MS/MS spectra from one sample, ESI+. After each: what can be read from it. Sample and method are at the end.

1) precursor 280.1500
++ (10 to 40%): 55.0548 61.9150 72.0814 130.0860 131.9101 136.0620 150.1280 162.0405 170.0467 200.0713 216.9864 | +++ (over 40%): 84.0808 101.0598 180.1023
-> Fragments with one fitting formula: 150.1280 C10H16N+, 136.0620 C5H6N5+, 101.0598 C5H9O2+, 84.0808 C5H10N+, 72.0814 C4H10N+, 55.0548 C4H7+. Often a marker: 136.0620 (protonated adenine), 84.0808 (lysine or pipecolate immonium); isomers are possible. RT = 55 s

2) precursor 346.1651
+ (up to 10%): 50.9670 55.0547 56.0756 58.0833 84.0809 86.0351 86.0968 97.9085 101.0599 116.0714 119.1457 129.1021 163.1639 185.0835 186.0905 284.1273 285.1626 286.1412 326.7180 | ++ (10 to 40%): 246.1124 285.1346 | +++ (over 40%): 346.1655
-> Best ion formula, uncertain: C19H24NO5+. This scan alone may not settle the call. RT = 57 s.
Peak formulas, by exact mass: 55.0547 = C4H7+ | 84.0809 = C5H10N+ | 86.0968 = C5H12N+ | 101.0599 = C5H9O2+ | 116.0714 = C5H10NO2+ | 185.0835 = C12H11NO+• | 186.0905 = C12H12NO+ | 246.1124 = C14H16NO3+ | 284.1273 = C17H18NO3+ (loss of C2H6O2) | 346.1655 = C19H24NO5+ (precursor)

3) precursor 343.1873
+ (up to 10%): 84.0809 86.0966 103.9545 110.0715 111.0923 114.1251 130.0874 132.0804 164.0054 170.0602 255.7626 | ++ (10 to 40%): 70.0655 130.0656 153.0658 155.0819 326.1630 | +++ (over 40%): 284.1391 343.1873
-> [M+H]+ of C17H22N6O2; a weak lead is NC(N)=NCCCC1NC(=O)C(Cc2c[nH]c3ccccc23)NC1=O or something close to it. Likely class: Indoles and derivatives. RT = 58 s.
Structure candidates for C17H22N6O2 [M+H]+, most likely first: NC(N)=NCCCC1NC(=O)C(Cc2c[nH]c3ccccc23)NC1=O (0.54) | none of these (0.46)
Peak formulas, by exact mass: 70.0655 = C4H8N+ | 84.0809 = C5H10N+ | 86.0966 = C5H12N+ | 110.0715 = C5H8N3+ | 111.0923 = C6H11N2+ | 130.0656 = C9H8N+ | 132.0804 = C9H10N+ | 153.0658 = C7H9N2O2+ | 155.0819 = C7H11N2O2+ | 170.0602 = C11H8NO+ | 284.1391 = C16H18N3O2+ (loss of CH5N3) | 343.1873 = C17H23N6O2+ (precursor)

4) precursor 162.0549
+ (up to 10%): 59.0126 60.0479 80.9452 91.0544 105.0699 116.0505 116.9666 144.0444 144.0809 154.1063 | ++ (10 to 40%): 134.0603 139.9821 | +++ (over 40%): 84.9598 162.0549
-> Best ion formula, uncertain: C9H8NO2+. RT = 59 s

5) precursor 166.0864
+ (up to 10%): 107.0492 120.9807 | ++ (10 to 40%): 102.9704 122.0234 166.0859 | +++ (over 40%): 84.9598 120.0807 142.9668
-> The ion is C9H12NO2+. RT = 59 s

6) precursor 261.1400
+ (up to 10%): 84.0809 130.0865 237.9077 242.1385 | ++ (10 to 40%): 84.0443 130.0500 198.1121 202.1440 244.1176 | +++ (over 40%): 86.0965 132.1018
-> Fragments with one fitting formula: 132.1018 C6H14NO2+, 86.0965 C5H12N+, 84.0809 C5H10N+. Often a marker: 86.0965 (leucine or isoleucine immonium); isomers are possible. RT = 60 s

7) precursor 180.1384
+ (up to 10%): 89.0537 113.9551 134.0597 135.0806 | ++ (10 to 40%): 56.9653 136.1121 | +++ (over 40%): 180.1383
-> The ion is C11H18NO+. This scan alone may not settle the call. RT = 61 s.
Peak formulas, by exact mass: 135.0806 = C9H11O+ (loss of C2H7N) | 136.1121 = C9H14N+ (loss of C2H4O) | 180.1383 = C11H18NO+ (precursor)

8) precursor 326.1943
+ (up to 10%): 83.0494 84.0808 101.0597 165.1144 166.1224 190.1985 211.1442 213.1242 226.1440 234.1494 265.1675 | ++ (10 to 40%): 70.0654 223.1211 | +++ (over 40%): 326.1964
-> Fragments with one fitting formula: 101.0597 C5H9O2+, 84.0808 C5H10N+, 83.0494 C5H7O+, 70.0654 C4H8N+. Often a marker: 70.0654 (proline immonium); isomers are possible. RT = 63 s

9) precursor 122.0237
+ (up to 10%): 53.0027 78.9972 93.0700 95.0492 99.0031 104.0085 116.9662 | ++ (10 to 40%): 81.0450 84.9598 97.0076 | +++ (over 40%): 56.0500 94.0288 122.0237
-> Precursor loses CO to 94.0288. Fragments with one fitting formula: 94.0288 C5H4NO+, 56.0500 C3H6N+. RT = 63 s

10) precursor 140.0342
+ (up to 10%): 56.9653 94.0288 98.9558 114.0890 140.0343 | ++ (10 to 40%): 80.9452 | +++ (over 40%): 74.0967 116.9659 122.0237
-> C6H6NO3+; most likely C6H5NO3 as [M+H]+. No structure assigned. RT = 64 s

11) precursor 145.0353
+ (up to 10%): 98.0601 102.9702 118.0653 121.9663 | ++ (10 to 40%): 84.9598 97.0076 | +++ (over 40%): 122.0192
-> Unassigned. RT = 65 s

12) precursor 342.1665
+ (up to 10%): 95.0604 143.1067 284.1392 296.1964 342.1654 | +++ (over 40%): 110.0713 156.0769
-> Best ion formula, uncertain: C15H24N3O6+. This scan alone may not settle the call. RT = 65 s.
Peak formulas, by exact mass: 95.0604 = C5H7N2+ | 110.0713 = C5H8N3+ | 143.1067 = C8H15O2+ | 156.0769 = C6H10N3O2+ | 342.1654 = C15H24N3O6+ (precursor)

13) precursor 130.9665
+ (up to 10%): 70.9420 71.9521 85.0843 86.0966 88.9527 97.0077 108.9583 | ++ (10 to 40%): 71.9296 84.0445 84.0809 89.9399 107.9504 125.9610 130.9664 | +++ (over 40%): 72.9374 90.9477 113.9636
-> Likely inorganic or metal-containing ion. RT = 65 s

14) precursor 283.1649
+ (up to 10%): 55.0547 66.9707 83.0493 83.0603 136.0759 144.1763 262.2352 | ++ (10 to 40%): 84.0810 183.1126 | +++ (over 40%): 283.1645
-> C14H23N2O4+; most likely C14H22N2O4 as [M+H]+. No structure assigned. This scan alone may not settle the call. RT = 67 s.
Peak formulas, by exact mass: 55.0547 = C4H7+ | 83.0493 = C5H7O+ | 83.0603 = C4H7N2+ | 84.0810 = C5H10N+ | 136.0759 = C8H10NO+ | 183.1126 = C9H15N2O2+ | 283.1645 = C14H23N2O4+ (precursor)

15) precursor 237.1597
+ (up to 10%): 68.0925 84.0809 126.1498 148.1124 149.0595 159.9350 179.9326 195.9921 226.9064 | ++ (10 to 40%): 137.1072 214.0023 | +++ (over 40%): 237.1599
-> The ion is C13H21N2O2+. This scan alone may not settle the call. RT = 68 s.
Peak formulas, by exact mass: 84.0809 = C5H10N+ | 137.1072 = C8H13N2+ | 148.1124 = C10H14N+ (loss of C3H7NO2) | 149.0595 = C9H9O2+ (loss of C4H12N2) | 237.1599 = C13H21N2O2+ (precursor)

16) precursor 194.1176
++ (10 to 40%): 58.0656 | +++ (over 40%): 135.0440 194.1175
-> C11H16NO2+; most likely C11H16NO2 as [M]+. No structure assigned. RT = 69 s.
Structure candidates for C11H16NO2 [M]+, most likely first: (4-carboxyphenyl)methyl-trimethylazanium, C[N+](C)(C)Cc1ccc(C(=O)O)cc1 (0.50) | (3-carboxyphenyl)methyl-trimethylazanium, C[N+](C)(C)Cc1cccc(C(=O)O)c1 (0.06) | none of these (0.44)
Peak formulas, by exact mass: 58.0656 = C3H8N+ | 135.0440 = C8H7O2+ (loss of C3H9N) | 194.1175 = C11H16NO2+ (precursor)

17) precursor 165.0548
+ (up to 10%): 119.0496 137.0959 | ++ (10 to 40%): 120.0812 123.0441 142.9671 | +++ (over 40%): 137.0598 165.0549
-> Precursor loses CO to 137.0598, C2H2O to 123.0441. Fragments with one fitting formula: 123.0441 C7H7O2+. RT = 70 s

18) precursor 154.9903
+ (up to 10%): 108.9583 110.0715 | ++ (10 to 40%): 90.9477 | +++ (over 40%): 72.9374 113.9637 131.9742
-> Likely inorganic or metal-containing ion. RT = 70 s

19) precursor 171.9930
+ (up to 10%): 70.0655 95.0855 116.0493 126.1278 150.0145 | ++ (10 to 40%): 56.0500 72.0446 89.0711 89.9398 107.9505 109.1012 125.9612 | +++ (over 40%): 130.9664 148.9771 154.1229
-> Likely inorganic or metal-containing ion. RT = 71 s

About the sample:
Source: Mus musculus
Mass spectrometer: Q Exactive
Sample: strain: C57BL/6N; material: stool; time: pre sleep deprivation; latitude and longitude as deposited: 42.06 N, 87.67 W; method: C18 reverse phase, positive mode, Q Exactive; sleep: ad libitum; extract: methanol-water (1:1); treatment: BBS (control)
Project: ONR Primary - Stool
MassIVE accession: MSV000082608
